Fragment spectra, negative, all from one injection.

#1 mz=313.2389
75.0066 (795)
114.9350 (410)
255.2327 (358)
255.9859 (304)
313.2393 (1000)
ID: Best ion formula, uncertain: C18H33O4-. Elutes at 299 s. Collision energy 25.

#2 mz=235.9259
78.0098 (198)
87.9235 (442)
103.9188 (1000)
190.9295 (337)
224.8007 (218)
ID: Reads as inorganic or metal-containing ion. Elutes at 300 s. Collision energy 25.

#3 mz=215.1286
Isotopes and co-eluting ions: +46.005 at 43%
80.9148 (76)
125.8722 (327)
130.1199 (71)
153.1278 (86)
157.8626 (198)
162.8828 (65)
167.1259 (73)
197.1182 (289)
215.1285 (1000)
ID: Ion C11H19O4-, likely [M-H]- of C11H20O4; structure open. Elutes at 300 s. Collision energy 25.

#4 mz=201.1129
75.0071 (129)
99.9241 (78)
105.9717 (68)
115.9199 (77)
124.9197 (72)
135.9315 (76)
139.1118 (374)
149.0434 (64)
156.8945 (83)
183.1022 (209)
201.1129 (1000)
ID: Best ion formula, uncertain: C10H17O4-. A better scan would help confirm this. The spectrum may be mixed. Elutes at 300 s. Collision energy 25.

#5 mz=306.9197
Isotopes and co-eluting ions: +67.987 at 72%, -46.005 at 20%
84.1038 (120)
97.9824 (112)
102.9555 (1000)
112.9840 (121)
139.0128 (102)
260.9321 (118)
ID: Reads as inorganic or metal-containing ion. Elutes at 300 s. Collision energy 25.

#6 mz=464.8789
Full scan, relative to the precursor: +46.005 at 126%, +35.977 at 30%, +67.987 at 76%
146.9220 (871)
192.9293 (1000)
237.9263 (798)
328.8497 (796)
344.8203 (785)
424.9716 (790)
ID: Reads as inorganic or metal-containing ion. Elutes at 302 s. Collision energy 25.

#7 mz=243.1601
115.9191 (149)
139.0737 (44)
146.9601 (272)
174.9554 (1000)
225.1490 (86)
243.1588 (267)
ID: Best ion formula, uncertain: C13H23O4-. Some main peaks are unassigned, so the spectrum may be mixed. The spectrum may be mixed. Elutes at 302 s. Collision energy 25.

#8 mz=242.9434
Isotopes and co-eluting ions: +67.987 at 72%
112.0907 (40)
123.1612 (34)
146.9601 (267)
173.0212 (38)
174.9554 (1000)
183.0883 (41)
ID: Reads as inorganic or metal-containing ion. Elutes at 303 s. Collision energy 25.

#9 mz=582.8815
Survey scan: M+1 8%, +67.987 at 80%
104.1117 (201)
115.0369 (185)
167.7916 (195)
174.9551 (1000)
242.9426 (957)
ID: Reads as inorganic or metal-containing ion. Elutes at 303 s. Collision energy 25.

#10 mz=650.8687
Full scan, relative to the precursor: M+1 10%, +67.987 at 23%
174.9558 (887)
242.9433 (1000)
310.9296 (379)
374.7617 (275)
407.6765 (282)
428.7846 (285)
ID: Reads as inorganic or metal-containing ion. A better scan would help confirm this. Elutes at 303 s. Collision energy 25.

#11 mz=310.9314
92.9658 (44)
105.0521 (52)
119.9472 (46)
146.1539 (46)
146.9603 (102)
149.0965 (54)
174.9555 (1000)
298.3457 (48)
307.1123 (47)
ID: Reads as inorganic or metal-containing ion. The spectrum may be mixed. Elutes at 303 s. Collision energy 25.

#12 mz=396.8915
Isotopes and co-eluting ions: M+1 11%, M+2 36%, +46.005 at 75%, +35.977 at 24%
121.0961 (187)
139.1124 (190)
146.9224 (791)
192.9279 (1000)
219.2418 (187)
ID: Reads as inorganic or metal-containing ion. A better scan would help confirm this. Elutes at 303 s. Collision energy 25.

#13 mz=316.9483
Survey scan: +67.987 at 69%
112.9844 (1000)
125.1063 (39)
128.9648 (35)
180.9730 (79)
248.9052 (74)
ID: Reads as inorganic or metal-containing ion. Elutes at 304 s. Collision energy 25.

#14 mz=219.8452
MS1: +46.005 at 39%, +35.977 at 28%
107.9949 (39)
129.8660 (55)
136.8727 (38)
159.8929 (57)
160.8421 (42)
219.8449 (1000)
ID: Reads as inorganic or metal-containing ion. Elutes at 304 s. Collision energy 25.

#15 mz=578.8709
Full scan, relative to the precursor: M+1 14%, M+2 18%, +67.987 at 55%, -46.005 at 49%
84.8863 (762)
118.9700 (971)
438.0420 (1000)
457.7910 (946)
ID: Reads as inorganic or metal-containing ion. Elutes at 305 s. Collision energy 25.

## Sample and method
Organism or sample type: Homo sapiens
MS platform: Thermo Q Exactive Orbitrap
Strain: RCC4
Genotype: STBD1 knockdown (shSTBD1)
Medium: DMEM with 10% fetal bovine serum
Material: renal cancer cells
Extract: methanol-chloroform lipid extraction
Method: negative ion mode
Data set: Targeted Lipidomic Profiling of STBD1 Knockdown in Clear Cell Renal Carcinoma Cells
